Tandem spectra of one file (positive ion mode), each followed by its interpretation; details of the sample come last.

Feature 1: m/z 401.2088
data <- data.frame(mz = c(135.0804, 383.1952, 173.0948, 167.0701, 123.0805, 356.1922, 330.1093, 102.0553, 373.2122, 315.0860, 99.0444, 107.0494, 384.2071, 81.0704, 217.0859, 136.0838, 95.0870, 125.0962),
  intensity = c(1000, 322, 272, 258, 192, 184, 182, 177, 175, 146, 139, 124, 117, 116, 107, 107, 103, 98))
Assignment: Small ions: 107.0494 C7H7O+, 102.0553 C4H8NO2+, 99.0444 C5H7O2+, 81.0704 C6H9+. Eluted at 216 s.

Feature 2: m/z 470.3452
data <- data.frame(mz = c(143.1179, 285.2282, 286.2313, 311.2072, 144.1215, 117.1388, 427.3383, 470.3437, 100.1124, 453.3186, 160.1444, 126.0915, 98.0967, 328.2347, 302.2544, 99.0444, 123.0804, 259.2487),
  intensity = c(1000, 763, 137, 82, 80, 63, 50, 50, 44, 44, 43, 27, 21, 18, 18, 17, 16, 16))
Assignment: Small ions: 117.1388 C6H17N2+. Ranked ion formulas (unconfirmed): C22H44N7O4+ (score 0.09, explains 88%). Eluted at 189 s.

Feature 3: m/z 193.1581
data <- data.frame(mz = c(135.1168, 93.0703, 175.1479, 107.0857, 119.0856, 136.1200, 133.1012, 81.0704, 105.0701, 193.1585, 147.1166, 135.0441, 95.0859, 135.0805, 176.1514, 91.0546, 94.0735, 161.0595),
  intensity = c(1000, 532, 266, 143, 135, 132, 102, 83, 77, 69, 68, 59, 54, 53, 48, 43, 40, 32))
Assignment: C13H21O+; most likely C13H20O as [M+H]+. No structure assigned. Eluted at 266 s.
Candidates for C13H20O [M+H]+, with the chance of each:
- Ionone, CC(=O)C=CC1C(C)=CCCC1(C)C 10%
- 1-(3-methyl-6-prop-1-en-2-ylcyclohex-2-en-1-yl)propan-2-one, C=C(C)C1CCC(C)=CC1CC(C)=O 5%
- pseudoionone, CC(=O)C=CC=C(C)CCC=C(C)C 4%
- other 81%
Peak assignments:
- 193.1585: C13H21O+ precursor
- 175.1479: C13H19+ (H2O lost)
- 147.1166: C11H15+ (C2H6O lost)
- 135.1168: C10H15+ (C3H6O lost)
- 133.1012: C10H13+ (C3H8O lost)
- 119.0856: C9H11+ (C4H10O lost)
- 107.0857: C8H11+ (C5H10O lost)
- 105.0701: C8H9+ (C5H12O lost)
- 95.0859: C7H11+ (C6H10O lost)
- 93.0703: C7H9+
- 91.0546: C7H7+
- 81.0704: C6H9+

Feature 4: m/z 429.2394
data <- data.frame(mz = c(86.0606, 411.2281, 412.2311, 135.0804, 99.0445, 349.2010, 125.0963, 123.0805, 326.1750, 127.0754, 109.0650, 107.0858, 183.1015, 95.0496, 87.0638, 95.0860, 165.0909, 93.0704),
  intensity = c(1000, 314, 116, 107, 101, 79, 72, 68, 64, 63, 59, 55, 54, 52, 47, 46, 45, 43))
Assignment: Small ions: 127.0754 C7H11O2+, 109.0650 C7H9O+, 107.0858 C8H11+, 99.0445 C5H7O2+, 95.0496 C6H7O+, 86.0606 C4H8NO+. Ranked ion formulas (unconfirmed): C24H33N2O5+ (score 0.37, explains 91%). Eluted at 196 s.

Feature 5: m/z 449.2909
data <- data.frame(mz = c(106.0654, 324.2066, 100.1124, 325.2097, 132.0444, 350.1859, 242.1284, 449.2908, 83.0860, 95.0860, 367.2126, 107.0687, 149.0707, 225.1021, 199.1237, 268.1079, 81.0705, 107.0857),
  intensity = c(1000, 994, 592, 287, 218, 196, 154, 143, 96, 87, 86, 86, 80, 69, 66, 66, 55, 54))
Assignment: Likely O=C(Nc1ccc(Cc2ccc(NC(=O)NC3CCCCC3)cc2)cc1)NC1CCCCC1 (C27H36N4O2, [M+H]+). Likely class: Benzene and substituted derivatives. Eluted at 307 s.
Candidates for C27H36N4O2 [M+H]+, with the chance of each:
- O=C(Nc1ccc(Cc2ccc(NC(=O)NC3CCCCC3)cc2)cc1)NC1CCCCC1 72%
- other 28%
Peak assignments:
- 449.2908: C27H37N4O2+ precursor
- 367.2126: C21H27N4O2+ (C6H10 lost)
- 350.1859: C21H24N3O2+ (C6H13N lost)
- 324.2066: C20H26N3O+
- 268.1079: C15H14N3O2+
- 242.1284: C14H16N3O+
- 225.1021: C14H13N2O+
- 199.1237: C13H15N2+
- 149.0707: C8H9N2O+
- 132.0444: C8H6NO+
- 107.0857: C8H11+
- 106.0654: C7H8N+
- 100.1124: C6H14N+
- 95.0860: C7H11+
- 83.0860: C6H11+
- 81.0705: C6H9+

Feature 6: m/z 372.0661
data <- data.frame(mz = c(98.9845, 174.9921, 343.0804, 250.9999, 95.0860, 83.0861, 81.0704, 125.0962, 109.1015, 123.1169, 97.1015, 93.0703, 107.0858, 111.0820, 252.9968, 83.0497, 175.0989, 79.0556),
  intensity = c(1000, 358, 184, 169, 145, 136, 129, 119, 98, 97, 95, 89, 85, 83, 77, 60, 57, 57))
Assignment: Ion formula probably C11H26Cl3NO4P+. Eluted at 281 s.

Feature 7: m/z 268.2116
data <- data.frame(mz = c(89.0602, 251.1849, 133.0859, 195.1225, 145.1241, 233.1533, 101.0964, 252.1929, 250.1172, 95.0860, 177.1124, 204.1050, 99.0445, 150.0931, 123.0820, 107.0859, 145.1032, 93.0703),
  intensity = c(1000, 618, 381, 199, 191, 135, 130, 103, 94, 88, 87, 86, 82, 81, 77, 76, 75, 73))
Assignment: [M+NH4]+ of C12H26O5; best candidate, uncertain: Tetraethyleneglycol monobutyl ether, CCCCOCCOCCOCCOCCO. Eluted at 177 s.
Candidates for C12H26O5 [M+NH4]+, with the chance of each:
- Tetraethyleneglycol monobutyl ether, CCCCOCCOCCOCCOCCO 65%
- other 35%
Peak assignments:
- 251.1849: C12H27O5+ (NH3 lost)
- 195.1225: C8H19O5+ (C4H11N lost)
- 133.0859: C6H13O3+
- 107.0859: C8H11+
- 101.0964: C6H13O+
- 99.0445: C5H7O2+
- 95.0860: C7H11+
- 93.0703: C7H9+
- 89.0602: C4H9O2+

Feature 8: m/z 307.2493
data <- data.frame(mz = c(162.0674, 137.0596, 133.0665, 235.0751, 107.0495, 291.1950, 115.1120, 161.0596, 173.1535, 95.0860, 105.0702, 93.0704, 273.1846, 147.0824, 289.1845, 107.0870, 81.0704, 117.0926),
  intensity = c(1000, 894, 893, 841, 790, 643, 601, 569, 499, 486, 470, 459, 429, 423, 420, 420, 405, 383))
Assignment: Ion formula probably C16H35O5+. A better scan would help confirm this. Eluted at 270 s.

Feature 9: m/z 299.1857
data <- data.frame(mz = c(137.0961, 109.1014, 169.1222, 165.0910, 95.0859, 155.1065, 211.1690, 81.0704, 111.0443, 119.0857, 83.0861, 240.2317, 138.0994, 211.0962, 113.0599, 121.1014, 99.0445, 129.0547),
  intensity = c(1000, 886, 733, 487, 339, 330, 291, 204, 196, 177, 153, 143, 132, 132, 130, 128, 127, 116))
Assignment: Ion formula probably C16H27O5+. Eluted at 316 s.
Peak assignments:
- 211.1690: C13H23O2+ (C3H4O3 lost)
- 211.0962: C11H15O4+ (C5H12O lost)
- 169.1222: C10H17O2+
- 165.0910: C10H13O2+
- 155.1065: C9H15O2+
- 137.0961: C9H13O+
- 129.0547: C6H9O3+
- 119.0857: C9H11+
- 113.0599: C6H9O2+
- 111.0443: C6H7O2+
- 109.1014: C8H13+
- 99.0445: C5H7O2+
- 95.0859: C7H11+
- 83.0861: C6H11+
- 81.0704: C6H9+

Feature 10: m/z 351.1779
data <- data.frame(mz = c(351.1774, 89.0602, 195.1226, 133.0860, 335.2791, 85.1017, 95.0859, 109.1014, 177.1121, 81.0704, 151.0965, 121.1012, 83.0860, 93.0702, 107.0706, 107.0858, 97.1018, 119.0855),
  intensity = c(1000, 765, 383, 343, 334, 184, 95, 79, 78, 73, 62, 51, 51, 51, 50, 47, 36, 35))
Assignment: Small ions: 133.0860 C6H13O3+, 109.1014 C8H13+, 107.0858 C8H11+, 107.0706 C4H11O3+, 95.0859 C7H11+, 93.0702 C7H9+, 89.0602 C4H9O2+, 85.1017 C6H13+, 83.0860 C6H11+, 81.0704 C6H9+. Possible markers: 133.0860 (polyethylene glycol unit), 89.0602 (polyethylene glycol unit). Ranked ion formulas (unconfirmed): C17H28NaO6+ (score 0.09, explains 88%). Eluted at 315 s.

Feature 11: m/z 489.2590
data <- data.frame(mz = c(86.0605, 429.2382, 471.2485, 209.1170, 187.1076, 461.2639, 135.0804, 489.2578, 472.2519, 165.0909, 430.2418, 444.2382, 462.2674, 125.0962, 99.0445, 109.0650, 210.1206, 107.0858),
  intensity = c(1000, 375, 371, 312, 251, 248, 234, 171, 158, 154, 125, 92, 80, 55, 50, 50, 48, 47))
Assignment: Mass differences fit H2O to 471.2485, CO to 461.2639, C2H4O2 to 429.2382. Ranked ion formulas (unconfirmed): C26H37N2O7+ (score 0.87, explains 84%). The first would be C26H36N2O7 as [M+H]+. Under C26H37N2O7+: assigned ions: 471.2485 C26H35N2O6+, 461.2639 C25H37N2O6+, 444.2382 C25H34NO6+, 429.2382 C24H33N2O5+, 209.1170 C12H17O3+, 187.1076 C8H15N2O3+, 165.0909 C10H13O2+, 109.0650 C7H9O+, 107.0858 C8H11+, 99.0445 C5H7O2+, 86.0605 C4H8NO+. Eluted at 202 s.

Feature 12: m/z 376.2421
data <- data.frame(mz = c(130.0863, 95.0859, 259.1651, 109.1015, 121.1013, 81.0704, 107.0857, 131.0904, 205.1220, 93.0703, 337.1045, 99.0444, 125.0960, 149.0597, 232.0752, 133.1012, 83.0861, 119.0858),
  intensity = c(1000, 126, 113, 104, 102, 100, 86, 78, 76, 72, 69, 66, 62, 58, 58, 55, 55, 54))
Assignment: Small ions: 133.1012 C10H13+, 130.0863 C6H12NO2+, 119.0858 C9H11+, 109.1015 C8H13+, 107.0857 C8H11+, 99.0444 C5H7O2+, 95.0859 C7H11+, 93.0703 C7H9+, 83.0861 C6H11+, 81.0704 C6H9+. Eluted at 313 s.

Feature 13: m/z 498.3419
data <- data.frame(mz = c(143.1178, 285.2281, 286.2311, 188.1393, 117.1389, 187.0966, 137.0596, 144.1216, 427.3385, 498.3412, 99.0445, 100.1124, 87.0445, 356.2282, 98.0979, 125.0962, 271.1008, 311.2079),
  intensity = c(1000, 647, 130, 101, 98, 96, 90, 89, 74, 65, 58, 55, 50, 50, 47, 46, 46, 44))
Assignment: Small ions: 117.1389 C6H17N2+, 100.1124 C6H14N+, 99.0445 C5H7O2+, 87.0445 C4H7O2+. Eluted at 208 s.

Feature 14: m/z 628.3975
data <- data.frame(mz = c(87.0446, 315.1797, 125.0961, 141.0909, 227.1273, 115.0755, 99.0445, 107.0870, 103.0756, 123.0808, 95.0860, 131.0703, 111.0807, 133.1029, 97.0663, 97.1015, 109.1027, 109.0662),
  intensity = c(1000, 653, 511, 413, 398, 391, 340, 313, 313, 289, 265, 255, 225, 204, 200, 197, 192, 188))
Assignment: Small ions: 131.0703 C6H11O3+, 115.0755 C6H11O2+, 111.0807 C7H11O+, 103.0756 C5H11O2+, 99.0445 C5H7O2+, 97.1015 C7H13+, 95.0860 C7H11+, 87.0446 C4H7O2+. Eluted at 273 s.

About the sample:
Listed for the study as a whole: Homo sapiens, environmental samples
Mass spectrometer: Orbitrap (Q-Exactive)
Study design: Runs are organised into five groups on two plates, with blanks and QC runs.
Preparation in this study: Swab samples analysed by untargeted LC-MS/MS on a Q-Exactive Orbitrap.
This injection: material: swab
